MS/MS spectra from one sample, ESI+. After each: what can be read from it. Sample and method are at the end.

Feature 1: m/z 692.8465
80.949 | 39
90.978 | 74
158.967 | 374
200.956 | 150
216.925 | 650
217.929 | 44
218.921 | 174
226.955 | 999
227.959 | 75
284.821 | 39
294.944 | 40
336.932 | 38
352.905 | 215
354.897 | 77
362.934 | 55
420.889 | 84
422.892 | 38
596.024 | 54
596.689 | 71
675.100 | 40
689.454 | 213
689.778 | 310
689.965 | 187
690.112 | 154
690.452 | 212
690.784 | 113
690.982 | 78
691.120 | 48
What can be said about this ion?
Reads as inorganic or metal-containing ion. It comes off at 10.2 min.

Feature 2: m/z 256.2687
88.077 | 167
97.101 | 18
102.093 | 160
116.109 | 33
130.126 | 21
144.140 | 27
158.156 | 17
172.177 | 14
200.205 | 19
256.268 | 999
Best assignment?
Losses from the precursor: C4H8 to 200.205. It comes off at 7.8 min.

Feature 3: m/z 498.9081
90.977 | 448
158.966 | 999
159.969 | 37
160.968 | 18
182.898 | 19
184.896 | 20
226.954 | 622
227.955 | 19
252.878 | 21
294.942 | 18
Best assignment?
Reads as inorganic or metal-containing ion. It comes off at 10.9 min.

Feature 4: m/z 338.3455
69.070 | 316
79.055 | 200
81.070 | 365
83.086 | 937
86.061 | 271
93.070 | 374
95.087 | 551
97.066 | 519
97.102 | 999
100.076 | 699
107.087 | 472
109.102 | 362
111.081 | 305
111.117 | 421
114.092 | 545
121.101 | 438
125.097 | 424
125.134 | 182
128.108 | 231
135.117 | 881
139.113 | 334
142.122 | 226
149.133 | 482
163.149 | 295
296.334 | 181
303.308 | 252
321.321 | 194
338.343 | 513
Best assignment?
Losses from the precursor: H2O + NH3 to 303.308, C2H2O to 296.334. By mass alone: 135.117 C10H15+, 121.101 C9H13+, 111.117 C8H15+. It comes off at 9.2 min.

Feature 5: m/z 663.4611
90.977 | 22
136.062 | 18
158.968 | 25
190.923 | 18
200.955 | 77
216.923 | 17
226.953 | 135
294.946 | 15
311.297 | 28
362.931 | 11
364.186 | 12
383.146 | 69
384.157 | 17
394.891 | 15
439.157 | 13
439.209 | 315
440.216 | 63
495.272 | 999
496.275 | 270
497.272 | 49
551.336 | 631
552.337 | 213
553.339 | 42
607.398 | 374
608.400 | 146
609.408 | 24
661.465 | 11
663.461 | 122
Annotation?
Losses from the precursor: C4H8 to 607.398. Candidate ion formulas, none certain: C42H63O6+ 0.35. It comes off at 11.0 min.

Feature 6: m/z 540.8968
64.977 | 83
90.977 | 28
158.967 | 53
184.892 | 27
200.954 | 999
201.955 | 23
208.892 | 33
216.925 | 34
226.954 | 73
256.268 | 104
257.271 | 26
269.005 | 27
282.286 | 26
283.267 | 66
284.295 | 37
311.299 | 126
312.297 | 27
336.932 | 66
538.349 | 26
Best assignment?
Reads as inorganic or metal-containing ion. It comes off at 10.6 min.

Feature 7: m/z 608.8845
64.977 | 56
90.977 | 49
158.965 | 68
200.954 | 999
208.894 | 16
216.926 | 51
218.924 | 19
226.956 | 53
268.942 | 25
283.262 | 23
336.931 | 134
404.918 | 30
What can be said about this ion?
Reads as inorganic or metal-containing ion. It comes off at 10.9 min.

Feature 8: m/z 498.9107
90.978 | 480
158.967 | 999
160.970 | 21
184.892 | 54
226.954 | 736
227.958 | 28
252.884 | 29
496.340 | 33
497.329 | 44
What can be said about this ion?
Reads as inorganic or metal-containing ion. It comes off at 10.3 min.

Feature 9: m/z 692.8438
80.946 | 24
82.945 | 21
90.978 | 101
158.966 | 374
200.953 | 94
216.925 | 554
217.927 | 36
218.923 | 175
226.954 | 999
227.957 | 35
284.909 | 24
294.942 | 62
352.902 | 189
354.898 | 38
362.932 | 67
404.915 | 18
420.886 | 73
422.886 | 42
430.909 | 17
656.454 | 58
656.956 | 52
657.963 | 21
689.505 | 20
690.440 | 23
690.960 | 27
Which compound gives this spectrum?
Reads as inorganic or metal-containing ion. It comes off at 10.8 min.

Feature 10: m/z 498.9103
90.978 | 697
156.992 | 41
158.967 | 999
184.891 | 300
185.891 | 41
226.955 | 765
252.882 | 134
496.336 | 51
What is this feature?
Reads as inorganic or metal-containing ion. It comes off at 9.8 min.

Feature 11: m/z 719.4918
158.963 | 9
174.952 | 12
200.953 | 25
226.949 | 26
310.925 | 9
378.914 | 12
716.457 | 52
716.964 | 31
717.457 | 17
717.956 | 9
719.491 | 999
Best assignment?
Tentative composition C36H72NaO12+. This ion alone may not settle the call. It comes off at 8.3 min.

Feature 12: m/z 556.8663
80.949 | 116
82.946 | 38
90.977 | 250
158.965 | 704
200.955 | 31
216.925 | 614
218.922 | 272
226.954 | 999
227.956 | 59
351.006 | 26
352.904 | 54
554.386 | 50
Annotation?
Reads as inorganic or metal-containing ion. It comes off at 10.8 min.

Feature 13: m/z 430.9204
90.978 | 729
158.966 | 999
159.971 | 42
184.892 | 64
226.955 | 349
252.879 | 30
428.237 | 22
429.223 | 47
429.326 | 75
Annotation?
Reads as inorganic or metal-containing ion. It comes off at 10.2 min.

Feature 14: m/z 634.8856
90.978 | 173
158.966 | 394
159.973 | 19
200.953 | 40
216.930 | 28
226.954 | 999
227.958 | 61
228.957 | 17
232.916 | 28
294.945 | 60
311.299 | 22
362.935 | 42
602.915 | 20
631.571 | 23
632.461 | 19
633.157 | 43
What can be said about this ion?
Reads as inorganic or metal-containing ion. It comes off at 10.6 min.

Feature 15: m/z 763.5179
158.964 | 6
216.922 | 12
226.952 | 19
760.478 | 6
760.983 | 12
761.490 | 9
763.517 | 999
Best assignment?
Tentative composition C38H76NaO13+. This scan alone may not settle the call. It comes off at 8.2 min.

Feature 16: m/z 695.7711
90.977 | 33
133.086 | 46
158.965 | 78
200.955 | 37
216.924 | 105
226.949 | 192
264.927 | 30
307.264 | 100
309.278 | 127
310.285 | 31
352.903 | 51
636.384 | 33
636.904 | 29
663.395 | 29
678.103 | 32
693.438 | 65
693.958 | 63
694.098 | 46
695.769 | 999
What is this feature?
Reads as inorganic or metal-containing ion. It comes off at 8.4 min.

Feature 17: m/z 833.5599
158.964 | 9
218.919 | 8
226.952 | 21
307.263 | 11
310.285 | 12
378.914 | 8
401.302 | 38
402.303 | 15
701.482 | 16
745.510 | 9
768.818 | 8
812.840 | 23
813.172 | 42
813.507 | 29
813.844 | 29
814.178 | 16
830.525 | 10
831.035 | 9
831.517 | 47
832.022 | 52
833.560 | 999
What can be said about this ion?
Tentative composition C42H82NaO14+. This ion alone may not settle the call. It comes off at 8.3 min.

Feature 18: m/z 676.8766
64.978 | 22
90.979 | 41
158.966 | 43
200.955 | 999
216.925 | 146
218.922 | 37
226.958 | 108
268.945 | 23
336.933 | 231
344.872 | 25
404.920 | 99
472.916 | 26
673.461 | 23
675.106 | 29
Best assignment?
Reads as inorganic or metal-containing ion. It comes off at 10.3 min.

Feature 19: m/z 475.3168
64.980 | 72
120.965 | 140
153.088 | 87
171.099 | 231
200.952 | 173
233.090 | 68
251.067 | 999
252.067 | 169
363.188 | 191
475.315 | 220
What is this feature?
C23H49NaO6P+; most likely C23H49O6P as [M+Na]+. No structure assigned. It comes off at 8.5 min.

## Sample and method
Source given for the study: Marine Sediment
Mass spectrometer: impact
Material: marine reef sediment
Method: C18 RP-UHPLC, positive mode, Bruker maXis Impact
Extract: 50% methanol
Title: SEED Sediment Samples Dec 2018
